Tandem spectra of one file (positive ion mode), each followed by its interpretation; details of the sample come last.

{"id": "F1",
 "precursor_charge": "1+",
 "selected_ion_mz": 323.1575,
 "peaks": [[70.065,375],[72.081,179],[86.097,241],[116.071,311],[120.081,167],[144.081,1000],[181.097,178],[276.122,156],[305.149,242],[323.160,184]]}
Best ion formula, uncertain: C16H23N2O5+. (p = 0.65). Retention time: 1.2 min.
Annotated peaks: 70.065: C4H8N+ | 72.081: C4H10N+ | 86.097: C5H12N+ | 116.071: C5H10NO2+ | 120.081: C8H10N+ | 144.081: C10H10N+ loss of C6H13NO5 | 181.097: C9H13N2O2+ loss of C7H10O3 | 276.122: C15H18NO4+ loss of CH5NO | 305.149: C16H21N2O4+ loss of H2O | 323.160: precursor

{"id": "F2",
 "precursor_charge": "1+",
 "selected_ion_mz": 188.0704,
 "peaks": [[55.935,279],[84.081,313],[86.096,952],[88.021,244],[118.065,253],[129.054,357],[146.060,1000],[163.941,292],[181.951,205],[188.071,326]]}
Ion formula C11H10NO2+; adduct and structure open. May be an in-source fragment. Some main peaks are unassigned, so the spectrum may be mixed. Retention time: 1.1 min.

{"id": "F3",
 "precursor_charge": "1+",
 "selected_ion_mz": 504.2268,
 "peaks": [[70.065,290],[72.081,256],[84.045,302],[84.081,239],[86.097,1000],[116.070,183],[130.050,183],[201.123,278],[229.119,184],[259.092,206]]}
Best ion formula, uncertain: C20H34N5O10+. (p = 0.75). Retention time: 1.1 min.
Annotated peaks: 70.065: C4H8N+ | 72.081: C4H10N+ | 84.045: C4H6NO+ | 84.081: C5H10N+ | 86.097: C5H12N+ | 116.070: C5H10NO2+ | 130.050: C5H8NO3+ | 201.123: C9H17N2O3+ | 229.119: C10H17N2O4+ | 259.092: C10H15N2O6+

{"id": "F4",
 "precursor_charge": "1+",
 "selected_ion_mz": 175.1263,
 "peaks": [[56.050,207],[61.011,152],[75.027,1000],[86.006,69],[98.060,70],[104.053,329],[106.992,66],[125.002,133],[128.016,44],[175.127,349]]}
Best ion formula, uncertain: C8H19N2S+. (p = 0.73). Retention time: 1.1 min.
Annotated peaks: 56.050: C3H6N+ loss of C5H13NS | 61.011: C2H5S+ loss of C6H14N2 | 75.027: C3H7S+ loss of C5H12N2 | 86.006: C3H4NS+ loss of C5H15N | 104.053: C4H10NS+ loss of C4H9N | 175.127: precursor
Chance of each structure for C8H18N2S [M+H]+: N-(2-methylsulfanylethyl)piperidin-4-amine, CSCCNC1CCNCC1 0.39 | not listed 0.61

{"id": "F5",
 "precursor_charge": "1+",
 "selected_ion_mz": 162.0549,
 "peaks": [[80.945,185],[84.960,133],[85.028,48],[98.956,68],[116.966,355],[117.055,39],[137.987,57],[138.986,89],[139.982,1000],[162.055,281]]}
Probably not a sample metabolite as such: magnesium adduct ion, MgC3H12N3OS+. (p = 0.56). Retention time: 1.2 min.

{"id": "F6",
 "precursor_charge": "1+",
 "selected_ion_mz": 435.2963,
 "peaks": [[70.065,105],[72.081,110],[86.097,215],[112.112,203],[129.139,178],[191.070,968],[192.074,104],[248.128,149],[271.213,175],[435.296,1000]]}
Best ion formula, uncertain: C23H39N4O4+. A better scan would help confirm this. (p = 0.71). Retention time: 1.1 min.
Annotated peaks: 70.065: C4H8N+ | 72.081: C4H10N+ | 86.097: C5H12N+ | 112.112: C7H14N+ | 129.139: C7H17N2+ | 191.070: C11H11O3+ | 248.128: C14H18NO3+ loss of C9H21N3O | 271.213: C13H27N4O2+ loss of C10H12O2 | 435.296: precursor

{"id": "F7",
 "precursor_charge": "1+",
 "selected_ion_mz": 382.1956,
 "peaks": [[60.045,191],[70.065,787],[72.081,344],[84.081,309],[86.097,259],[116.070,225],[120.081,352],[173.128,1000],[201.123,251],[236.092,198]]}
C18H28N3O6+; most likely C18H27N3O6 as [M+H]+. No structure assigned. (p = 0.86). Retention time: 1.2 min.
Annotated peaks: 60.045: C2H6NO+ | 70.065: C4H8N+ | 72.081: C4H10N+ | 84.081: C5H10N+ | 86.097: C5H12N+ | 116.070: C5H10NO2+ | 120.081: C8H10N+ | 173.128: C8H17N2O2+ | 201.123: C9H17N2O3+ loss of C9H11NO3 | 236.092: C12H14NO4+ loss of C6H14N2O2

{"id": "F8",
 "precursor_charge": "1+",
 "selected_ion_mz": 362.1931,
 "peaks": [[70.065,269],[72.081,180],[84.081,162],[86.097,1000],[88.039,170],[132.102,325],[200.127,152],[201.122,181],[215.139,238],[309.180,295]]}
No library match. No formula scored well. Low-mass fragments fit 88.039 C3H6NO2+, 86.097 C5H12N+, 84.081 C5H10N+, 72.081 C4H10N+, 70.065 C4H8N+. Commonly read as 86.097 (leucine or isoleucine immonium), 84.081 (lysine or pipecolate immonium), 70.065 (proline immonium), though other structures fit. Retention time: 1.2 min.

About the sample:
Sample origin: Mus musculus
Mass spectrometer: Q Exactive
Study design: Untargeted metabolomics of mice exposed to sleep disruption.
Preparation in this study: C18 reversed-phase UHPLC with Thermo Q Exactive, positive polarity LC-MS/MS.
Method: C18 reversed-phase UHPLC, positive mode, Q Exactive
Strain: C57BL/6N
Treatment: sleep disruption (group not specified)
Title: ONR MouseStudy
MassIVE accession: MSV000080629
